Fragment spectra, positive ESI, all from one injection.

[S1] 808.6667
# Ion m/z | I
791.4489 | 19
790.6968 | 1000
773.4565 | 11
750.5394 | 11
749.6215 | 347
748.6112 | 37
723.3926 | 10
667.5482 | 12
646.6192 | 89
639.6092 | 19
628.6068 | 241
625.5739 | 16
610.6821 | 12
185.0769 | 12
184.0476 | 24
Ion formula C48H90NO8+; adduct and structure open. A better scan would help confirm this. Much of the strong signal is not assigned to this ion. RT = 1345 s

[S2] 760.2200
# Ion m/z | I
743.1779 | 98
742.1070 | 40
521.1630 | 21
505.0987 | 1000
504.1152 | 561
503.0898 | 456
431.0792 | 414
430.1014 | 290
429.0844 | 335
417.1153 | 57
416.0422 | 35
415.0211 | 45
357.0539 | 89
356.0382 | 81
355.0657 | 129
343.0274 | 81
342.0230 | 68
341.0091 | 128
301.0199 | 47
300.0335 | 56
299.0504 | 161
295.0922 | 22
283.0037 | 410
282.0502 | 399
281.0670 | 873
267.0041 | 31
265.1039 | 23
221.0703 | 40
Reads as siloxane background ion. A better scan would help confirm this. Estimated probability 0.93. RT = 1357 s

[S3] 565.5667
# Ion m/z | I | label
565.5676 | 42 | C36H73N2O2+ (precursor)
547.5565 | 14 | 
327.3378 | 443 | C20H43N2O+
310.3110 | 1000 | C20H40NO+
309.3274 | 270 | C20H41N2+
299.3065 | 449 | C18H39N2O+
282.2798 | 986 | C18H36NO+
281.2960 | 272 | C18H37N2+
[M+H]+ of C36H72N2O2; probably N-[2-(hexadecanoylamino)ethyl]octadecanamide, CCCCCCCCCCCCCCCCCC(=O)NCCNC(=O)CCCCCCCCCCCCCCC or a near isomer. Class: Fatty Acyls. Estimated probability 0.73. RT = 1361 s.
Structure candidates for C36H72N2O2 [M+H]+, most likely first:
0.73 N-[2-(hexadecanoylamino)ethyl]octadecanamide, CCCCCCCCCCCCCCCCCC(=O)NCCNC(=O)CCCCCCCCCCCCCCC
0.27 not listed

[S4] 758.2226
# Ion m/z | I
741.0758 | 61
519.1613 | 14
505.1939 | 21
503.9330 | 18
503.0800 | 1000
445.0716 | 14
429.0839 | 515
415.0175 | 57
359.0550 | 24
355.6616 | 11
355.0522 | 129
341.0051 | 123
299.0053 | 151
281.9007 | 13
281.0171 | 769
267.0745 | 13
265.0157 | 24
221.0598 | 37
Reads as siloxane background ion. A better scan would help confirm this. Estimated probability 0.93. RT = 1366 s

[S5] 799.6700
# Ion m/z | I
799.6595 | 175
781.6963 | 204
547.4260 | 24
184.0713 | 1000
Ion formula C46H92N2O6P+; adduct and structure open. RT = 1369 s

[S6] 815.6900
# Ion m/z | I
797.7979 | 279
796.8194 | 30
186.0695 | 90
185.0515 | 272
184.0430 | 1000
A weak lead: SM 42:2;O2, C47H93N2O6P, [M+H]+. The selected precursor is its M+2 isotope peak. Estimated probability 0.59. RT = 1381 s

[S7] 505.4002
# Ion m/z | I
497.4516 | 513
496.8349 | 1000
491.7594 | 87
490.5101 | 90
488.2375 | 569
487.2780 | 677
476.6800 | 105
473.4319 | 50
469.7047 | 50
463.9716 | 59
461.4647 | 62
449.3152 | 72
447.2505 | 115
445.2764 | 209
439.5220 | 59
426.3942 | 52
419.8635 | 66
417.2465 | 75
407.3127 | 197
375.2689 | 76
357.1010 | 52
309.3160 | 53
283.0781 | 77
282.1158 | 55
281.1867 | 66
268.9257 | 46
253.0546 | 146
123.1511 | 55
Tentative composition C30H53N2O4+. A better scan would help confirm this. RT = 1389 s

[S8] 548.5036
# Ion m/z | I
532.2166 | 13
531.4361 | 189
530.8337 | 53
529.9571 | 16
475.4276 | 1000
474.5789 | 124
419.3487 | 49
Ion formula C35H66NO3+; adduct and structure open. A better scan would help confirm this. Much of the strong signal is not assigned to this ion. RT = 1392 s

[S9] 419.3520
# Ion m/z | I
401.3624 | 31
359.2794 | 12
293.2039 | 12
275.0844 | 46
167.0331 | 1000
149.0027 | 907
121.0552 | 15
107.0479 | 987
Tentative composition C27H47O3+. A better scan would help confirm this. Much of the strong signal is not assigned to this ion. RT = 1396 s

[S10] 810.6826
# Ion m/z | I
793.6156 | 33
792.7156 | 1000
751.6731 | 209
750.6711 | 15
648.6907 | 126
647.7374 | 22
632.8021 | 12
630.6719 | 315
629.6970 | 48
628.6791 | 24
Tentative composition C48H92NO8+. Much of the strong signal is not assigned to this ion. RT = 1399 s

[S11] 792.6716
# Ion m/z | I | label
792.6725 | 14 | C48H90NO7+ (precursor)
630.6196 | 33 | 
614.6249 | 44 | C42H80NO+
612.6089 | 32 | 
600.6096 | 15 | 
282.2798 | 113 | C18H36NO+
266.2848 | 11 | 
264.2691 | 1000 | C18H34N+
252.2691 | 112 | C17H34N+
Probably HexCer 42:2;O2, C48H91NO8, as [M+H-H2O]+. Estimated probability 0.73. RT = 1400 s

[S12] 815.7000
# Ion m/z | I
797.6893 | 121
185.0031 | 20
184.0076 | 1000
Tentative composition C47H96N2O6P+. RT = 1404 s

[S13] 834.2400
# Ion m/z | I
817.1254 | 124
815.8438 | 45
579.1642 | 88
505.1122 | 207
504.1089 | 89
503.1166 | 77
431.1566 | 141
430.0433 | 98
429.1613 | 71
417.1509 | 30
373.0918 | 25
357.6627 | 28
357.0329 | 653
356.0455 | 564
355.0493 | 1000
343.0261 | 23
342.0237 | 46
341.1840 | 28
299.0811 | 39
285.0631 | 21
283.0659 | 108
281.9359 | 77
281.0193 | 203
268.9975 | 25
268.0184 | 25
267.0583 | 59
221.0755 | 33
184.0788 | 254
Reads as siloxane background ion. A better scan would help confirm this. Estimated probability 0.93. RT = 1413 s

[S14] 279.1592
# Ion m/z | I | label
261.2118 | 18 | 
239.2571 | 17 | 
219.9805 | 13 | 
201.0348 | 13 | 
193.9648 | 15 | 
149.0235 | 1000 | C8H5O3+
123.1576 | 15 | 
C16H23O4+; most likely C16H22O4 as [M+H]+. No structure assigned. Class: Benzene and substituted derivatives. Estimated probability 0.88. RT = 1414 s.
Structure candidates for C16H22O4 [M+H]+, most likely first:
0.30 Diisobutyl phthalate, CC(C)COC(=O)c1ccccc1C(=O)OCC(C)C
0.07 Dibutyl phthalate, CCCCOC(=O)c1ccccc1C(=O)OCCCC
0.05 Octyl hydrogen phthalate, CCCCCCCCOC(=O)c1ccccc1C(=O)O
0.58 not listed

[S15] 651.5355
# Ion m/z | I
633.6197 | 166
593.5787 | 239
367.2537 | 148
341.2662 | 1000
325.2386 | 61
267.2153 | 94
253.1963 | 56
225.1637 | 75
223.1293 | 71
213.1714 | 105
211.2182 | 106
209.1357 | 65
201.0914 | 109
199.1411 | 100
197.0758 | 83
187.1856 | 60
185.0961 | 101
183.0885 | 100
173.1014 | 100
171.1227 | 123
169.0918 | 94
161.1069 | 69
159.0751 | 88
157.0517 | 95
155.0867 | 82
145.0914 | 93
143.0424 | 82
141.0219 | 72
Ion formula C43H71O4+; adduct and structure open. A better scan would help confirm this. RT = 1430 s

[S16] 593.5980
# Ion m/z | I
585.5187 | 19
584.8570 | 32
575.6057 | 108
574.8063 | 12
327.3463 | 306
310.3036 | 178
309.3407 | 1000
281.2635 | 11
Tentative composition C38H77N2O2+. A better scan would help confirm this. Estimated probability 0.80. RT = 1433 s.
Structure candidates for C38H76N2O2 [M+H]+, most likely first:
0.34 CCCCCCCCCCCCCCCCCC(=O)NCCNC(=O)CCCCCCCCCCCCCCCCC
0.03 CC(C)CCCCCCCCCCCCCCC(=O)NCCNC(=O)CCCCCCCCCCCCCCC(C)C
0.63 not listed

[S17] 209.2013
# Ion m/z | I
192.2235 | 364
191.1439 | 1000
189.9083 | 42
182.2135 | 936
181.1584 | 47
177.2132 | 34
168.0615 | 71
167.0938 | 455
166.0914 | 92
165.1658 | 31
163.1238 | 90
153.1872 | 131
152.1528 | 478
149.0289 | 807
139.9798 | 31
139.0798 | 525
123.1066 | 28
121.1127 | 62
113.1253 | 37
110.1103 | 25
Tentative composition C13H25N2+. A better scan would help confirm this. RT = 1434 s

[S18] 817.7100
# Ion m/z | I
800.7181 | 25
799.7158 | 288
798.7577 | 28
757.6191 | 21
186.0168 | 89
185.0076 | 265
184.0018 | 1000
A weak lead: SM 42:1;O2, C47H95N2O6P, [M+H]+. The selected precursor is its M+2 isotope peak. Estimated probability 0.51. RT = 1448 s

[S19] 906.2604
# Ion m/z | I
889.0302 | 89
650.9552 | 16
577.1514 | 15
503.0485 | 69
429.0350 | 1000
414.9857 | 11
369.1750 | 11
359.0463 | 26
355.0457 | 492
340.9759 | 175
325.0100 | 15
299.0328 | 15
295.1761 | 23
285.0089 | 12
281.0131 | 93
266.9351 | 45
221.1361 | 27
Reads as siloxane background ion. A better scan would help confirm this. Estimated probability 0.93. RT = 1449 s

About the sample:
Organism: Homo sapiens
Instrument: LTQ Velos ETD
Clinical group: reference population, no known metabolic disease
Method: LC-MS/MS lipidomics, positive mode
Material: cerebrospinal fluid
Data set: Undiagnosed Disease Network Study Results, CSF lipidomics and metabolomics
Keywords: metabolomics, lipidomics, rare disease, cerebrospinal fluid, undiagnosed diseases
